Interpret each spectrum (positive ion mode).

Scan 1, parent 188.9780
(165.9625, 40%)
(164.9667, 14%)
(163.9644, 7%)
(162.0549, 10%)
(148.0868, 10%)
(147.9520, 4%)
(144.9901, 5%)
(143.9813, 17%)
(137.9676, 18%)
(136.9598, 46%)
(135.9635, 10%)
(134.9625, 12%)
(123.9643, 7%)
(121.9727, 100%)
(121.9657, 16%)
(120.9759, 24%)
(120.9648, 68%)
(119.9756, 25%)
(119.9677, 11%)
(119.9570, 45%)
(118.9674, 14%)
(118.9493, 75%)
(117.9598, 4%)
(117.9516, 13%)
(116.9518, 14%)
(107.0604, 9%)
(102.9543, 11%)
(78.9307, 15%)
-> Likely inorganic or metal-containing ion. RT 405 s.

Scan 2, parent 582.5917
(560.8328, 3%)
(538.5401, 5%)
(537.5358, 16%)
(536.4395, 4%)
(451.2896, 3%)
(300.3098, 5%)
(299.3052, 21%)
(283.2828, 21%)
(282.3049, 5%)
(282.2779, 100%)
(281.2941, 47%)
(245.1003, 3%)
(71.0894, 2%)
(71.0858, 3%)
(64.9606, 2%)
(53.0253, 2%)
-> [M+NH4]+ of C36H72N2O2; probably N-[2-(hexadecanoylamino)ethyl]octadecanamide, CCCCCCCCCCCCCCCCCC(=O)NCCNC(=O)CCCCCCCCCCCCCCC or a near isomer. RT 419 s.
Annotated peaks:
- m/z 281.2941 C18H37N2+
- m/z 282.2779 C18H36NO+
- m/z 299.3052 C18H39N2O+
- m/z 537.5358 C34H69N2O2+ (loss of C2H7N)
Possible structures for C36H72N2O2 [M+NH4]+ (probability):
- N-[2-(hexadecanoylamino)ethyl]octadecanamide, CCCCCCCCCCCCCCCCCC(=O)NCCNC(=O)CCCCCCCCCCCCCCC (0.71)
- something else (0.29)

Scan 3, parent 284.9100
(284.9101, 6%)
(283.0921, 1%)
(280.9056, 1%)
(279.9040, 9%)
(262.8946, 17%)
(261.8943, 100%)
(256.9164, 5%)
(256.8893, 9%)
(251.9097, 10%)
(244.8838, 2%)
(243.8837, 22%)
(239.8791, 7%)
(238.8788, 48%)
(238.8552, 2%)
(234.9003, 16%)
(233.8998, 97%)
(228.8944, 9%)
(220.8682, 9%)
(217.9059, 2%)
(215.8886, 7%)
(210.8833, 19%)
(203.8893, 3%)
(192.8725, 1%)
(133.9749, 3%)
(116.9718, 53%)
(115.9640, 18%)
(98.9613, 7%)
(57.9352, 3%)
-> Likely inorganic or metal-containing ion. RT 418 s.

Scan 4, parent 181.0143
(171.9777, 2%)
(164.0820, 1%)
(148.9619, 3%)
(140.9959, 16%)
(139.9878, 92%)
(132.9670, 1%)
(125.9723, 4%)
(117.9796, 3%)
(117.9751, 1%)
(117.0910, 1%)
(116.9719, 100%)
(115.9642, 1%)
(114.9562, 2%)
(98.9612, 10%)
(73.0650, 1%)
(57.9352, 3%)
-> Likely inorganic or metal-containing ion. RT 409 s.

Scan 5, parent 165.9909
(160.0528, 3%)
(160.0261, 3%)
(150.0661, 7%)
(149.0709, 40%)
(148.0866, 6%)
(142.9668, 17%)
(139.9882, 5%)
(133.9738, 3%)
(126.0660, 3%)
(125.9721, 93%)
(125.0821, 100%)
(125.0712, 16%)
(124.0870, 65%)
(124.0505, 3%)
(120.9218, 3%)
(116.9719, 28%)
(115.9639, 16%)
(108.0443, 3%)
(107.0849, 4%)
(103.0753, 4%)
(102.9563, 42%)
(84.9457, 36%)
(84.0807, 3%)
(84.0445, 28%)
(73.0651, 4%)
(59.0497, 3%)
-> Likely inorganic or metal-containing ion. A better scan would help confirm this. RT 410 s.

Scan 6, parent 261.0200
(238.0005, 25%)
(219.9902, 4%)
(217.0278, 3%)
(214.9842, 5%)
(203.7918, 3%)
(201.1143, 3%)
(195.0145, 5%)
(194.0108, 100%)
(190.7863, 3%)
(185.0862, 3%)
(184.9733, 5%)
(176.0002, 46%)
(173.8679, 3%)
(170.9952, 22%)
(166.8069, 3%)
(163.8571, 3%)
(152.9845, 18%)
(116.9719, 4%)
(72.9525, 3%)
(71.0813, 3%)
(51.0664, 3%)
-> Reads as iron adduct ion (FeC12H13O3+). A better scan would help confirm this. RT 406 s.

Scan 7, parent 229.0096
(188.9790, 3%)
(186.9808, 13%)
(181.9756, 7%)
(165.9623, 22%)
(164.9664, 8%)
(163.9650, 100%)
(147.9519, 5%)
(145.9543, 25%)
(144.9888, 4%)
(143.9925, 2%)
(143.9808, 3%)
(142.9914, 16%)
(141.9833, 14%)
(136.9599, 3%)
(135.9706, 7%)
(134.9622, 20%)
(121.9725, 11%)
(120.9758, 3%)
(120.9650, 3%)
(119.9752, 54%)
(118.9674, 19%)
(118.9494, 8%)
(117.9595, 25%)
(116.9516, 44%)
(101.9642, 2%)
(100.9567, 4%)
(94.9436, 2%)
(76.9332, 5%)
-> Likely inorganic or metal-containing ion. RT 413 s.

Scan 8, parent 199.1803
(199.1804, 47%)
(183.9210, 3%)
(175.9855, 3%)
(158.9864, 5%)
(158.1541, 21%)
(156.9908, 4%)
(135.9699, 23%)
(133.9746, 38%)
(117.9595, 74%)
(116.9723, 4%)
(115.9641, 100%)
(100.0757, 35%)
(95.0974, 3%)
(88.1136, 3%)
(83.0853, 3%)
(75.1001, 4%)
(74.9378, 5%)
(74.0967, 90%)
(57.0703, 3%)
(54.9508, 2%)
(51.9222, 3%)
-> Likely formula C11H22N2O ([M+H]+, ion C11H23N2O+). Some main peaks are unassigned, so the spectrum may be mixed. RT 409 s.

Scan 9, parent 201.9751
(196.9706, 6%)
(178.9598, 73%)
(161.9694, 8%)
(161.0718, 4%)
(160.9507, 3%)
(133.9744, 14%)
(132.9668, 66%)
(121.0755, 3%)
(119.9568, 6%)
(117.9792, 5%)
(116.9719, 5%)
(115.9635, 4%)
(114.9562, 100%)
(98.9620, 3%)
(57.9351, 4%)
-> Likely inorganic or metal-containing ion. RT 420 s.

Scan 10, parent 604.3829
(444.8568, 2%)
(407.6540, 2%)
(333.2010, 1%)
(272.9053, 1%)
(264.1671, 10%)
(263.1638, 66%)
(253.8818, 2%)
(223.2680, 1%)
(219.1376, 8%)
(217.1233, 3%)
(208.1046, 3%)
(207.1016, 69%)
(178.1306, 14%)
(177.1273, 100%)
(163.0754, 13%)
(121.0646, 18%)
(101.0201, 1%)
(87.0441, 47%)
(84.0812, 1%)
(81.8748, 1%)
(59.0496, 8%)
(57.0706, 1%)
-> Likely Cc1cc(CCC(=O)OCCOCCOCCOC(=O)CCc2cc(C)c(O)c(C(C)(C)C)c2)cc(C(C)(C)C)c1O (C34H50O8, [M+NH4]+). Class: Benzene and substituted derivatives. RT 415 s.
Annotated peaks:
- m/z 59.0496 C3H7O+
- m/z 87.0441 C4H7O2+
- m/z 121.0646 C8H9O+
- m/z 163.0754 C10H11O2+
- m/z 177.1273 C12H17O+ from *Cc1cc(C)c(O)c(C(C)(C)C)c1
- m/z 207.1016 C12H15O3+
- m/z 219.1376 C14H19O2+ from *C(=O)CCc1cc(C)c(O)c(C(C)(C)C)c1
- m/z 263.1638 C16H23O3+ from *CCOC(=O)CCc1cc(C)c(O)c(C(C)(C)C)c1
Possible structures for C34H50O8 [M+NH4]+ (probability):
- Cc1cc(CCC(=O)OCCOCCOCCOC(=O)CCc2cc(C)c(O)c(C(C)(C)C)c2)cc(C(C)(C)C)c1O (0.85)
- something else (0.15)

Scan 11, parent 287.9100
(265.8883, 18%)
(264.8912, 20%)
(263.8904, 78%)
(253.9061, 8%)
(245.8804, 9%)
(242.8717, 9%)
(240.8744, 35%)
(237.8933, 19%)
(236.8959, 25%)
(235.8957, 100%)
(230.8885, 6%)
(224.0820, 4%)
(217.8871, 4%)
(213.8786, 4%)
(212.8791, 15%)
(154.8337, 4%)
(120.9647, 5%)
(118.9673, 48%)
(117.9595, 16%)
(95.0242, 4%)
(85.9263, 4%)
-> Likely inorganic or metal-containing ion. RT 395 s.

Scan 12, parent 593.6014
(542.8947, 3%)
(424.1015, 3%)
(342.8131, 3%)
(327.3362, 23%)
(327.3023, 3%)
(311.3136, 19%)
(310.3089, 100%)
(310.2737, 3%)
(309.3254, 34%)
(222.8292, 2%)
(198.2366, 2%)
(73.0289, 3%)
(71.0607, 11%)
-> [M+H]+ of C38H76N2O2; probably CCCCCCCCCCCCCCCCCC(=O)NCCNC(=O)CCCCCCCCCCCCCCCCC or a near isomer. Class: Fatty Acyls. RT 406 s.
Annotated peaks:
- m/z 71.0607 C3H7N2+
- m/z 309.3254 C20H41N2+
- m/z 310.3089 C20H40NO+
- m/z 327.3362 C20H43N2O+
Possible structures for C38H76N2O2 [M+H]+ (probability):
- CCCCCCCCCCCCCCCCCC(=O)NCCNC(=O)CCCCCCCCCCCCCCCCC (0.74)
- something else (0.26)

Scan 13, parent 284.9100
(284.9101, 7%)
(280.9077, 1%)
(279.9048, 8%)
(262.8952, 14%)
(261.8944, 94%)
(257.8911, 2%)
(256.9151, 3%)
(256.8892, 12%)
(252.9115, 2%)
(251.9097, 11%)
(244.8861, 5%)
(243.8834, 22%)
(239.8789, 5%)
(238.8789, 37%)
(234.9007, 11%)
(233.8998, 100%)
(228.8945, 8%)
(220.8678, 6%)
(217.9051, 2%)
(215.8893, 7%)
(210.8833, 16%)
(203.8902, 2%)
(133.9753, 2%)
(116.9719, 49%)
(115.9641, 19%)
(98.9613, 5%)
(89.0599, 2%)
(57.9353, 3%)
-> Likely inorganic or metal-containing ion. RT 398 s.

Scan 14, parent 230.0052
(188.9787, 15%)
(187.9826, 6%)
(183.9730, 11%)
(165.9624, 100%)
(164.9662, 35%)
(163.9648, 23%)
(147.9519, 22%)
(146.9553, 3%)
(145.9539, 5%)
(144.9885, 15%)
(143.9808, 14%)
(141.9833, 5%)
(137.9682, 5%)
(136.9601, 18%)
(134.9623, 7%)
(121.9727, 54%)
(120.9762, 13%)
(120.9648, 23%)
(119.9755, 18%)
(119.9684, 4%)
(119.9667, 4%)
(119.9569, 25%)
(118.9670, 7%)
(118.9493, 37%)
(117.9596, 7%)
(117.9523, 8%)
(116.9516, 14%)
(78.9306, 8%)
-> Likely inorganic or metal-containing ion. RT 401 s.

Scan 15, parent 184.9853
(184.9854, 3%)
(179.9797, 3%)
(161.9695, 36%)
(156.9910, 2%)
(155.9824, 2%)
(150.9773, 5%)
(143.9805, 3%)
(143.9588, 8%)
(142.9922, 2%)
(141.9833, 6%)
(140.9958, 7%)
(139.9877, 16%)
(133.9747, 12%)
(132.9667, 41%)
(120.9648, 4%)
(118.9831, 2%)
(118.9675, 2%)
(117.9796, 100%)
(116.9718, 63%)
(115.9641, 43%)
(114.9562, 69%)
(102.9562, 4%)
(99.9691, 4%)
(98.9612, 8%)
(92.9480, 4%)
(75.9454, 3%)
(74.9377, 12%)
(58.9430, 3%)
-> Likely inorganic or metal-containing ion. RT 414 s.

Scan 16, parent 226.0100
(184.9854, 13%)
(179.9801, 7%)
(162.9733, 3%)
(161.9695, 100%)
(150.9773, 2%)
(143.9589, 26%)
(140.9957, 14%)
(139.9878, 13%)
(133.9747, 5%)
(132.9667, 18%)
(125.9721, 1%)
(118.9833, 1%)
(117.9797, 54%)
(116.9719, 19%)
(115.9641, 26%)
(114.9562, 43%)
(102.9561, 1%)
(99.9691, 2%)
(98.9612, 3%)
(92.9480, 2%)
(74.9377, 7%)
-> Likely inorganic or metal-containing ion. RT 411 s.

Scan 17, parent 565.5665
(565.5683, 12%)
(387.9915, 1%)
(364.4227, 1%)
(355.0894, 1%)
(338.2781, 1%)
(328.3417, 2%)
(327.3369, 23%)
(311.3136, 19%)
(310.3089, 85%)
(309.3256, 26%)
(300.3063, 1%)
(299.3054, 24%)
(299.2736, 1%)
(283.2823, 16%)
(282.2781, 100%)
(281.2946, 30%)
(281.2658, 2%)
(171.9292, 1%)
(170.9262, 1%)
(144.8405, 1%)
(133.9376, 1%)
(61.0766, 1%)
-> [M+H]+ of C36H72N2O2; probably N-[2-(hexadecanoylamino)ethyl]octadecanamide, CCCCCCCCCCCCCCCCCC(=O)NCCNC(=O)CCCCCCCCCCCCCCC or a near isomer. Class: Fatty Acyls. RT 419 s.
Annotated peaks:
- m/z 281.2946 C18H37N2+
- m/z 282.2781 C18H36NO+
- m/z 299.3054 C18H39N2O+
- m/z 309.3256 C20H41N2+
- m/z 310.3089 C20H40NO+
- m/z 327.3369 C20H43N2O+
- m/z 565.5683 C36H73N2O2+ precursor
Possible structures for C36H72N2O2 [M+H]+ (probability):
- N-[2-(hexadecanoylamino)ethyl]octadecanamide, CCCCCCCCCCCCCCCCCC(=O)NCCNC(=O)CCCCCCCCCCCCCCC (0.73)
- something else (0.27)

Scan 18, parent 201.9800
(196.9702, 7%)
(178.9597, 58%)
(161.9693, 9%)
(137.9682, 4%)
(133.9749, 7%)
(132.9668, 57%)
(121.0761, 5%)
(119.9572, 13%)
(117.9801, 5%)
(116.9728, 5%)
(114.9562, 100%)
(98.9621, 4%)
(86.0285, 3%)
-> Likely inorganic or metal-containing ion. RT 409 s.

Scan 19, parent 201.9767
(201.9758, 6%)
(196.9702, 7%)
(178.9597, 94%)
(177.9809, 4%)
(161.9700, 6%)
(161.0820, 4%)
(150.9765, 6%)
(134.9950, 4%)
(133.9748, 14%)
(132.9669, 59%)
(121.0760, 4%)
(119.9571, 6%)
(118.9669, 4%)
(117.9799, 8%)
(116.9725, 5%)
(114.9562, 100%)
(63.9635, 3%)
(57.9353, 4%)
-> Likely inorganic or metal-containing ion. RT 397 s.

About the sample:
Species: Rattus norvegicus
Instrument: Q Exactive
Material: feces
Dataset: ONR RatStudy
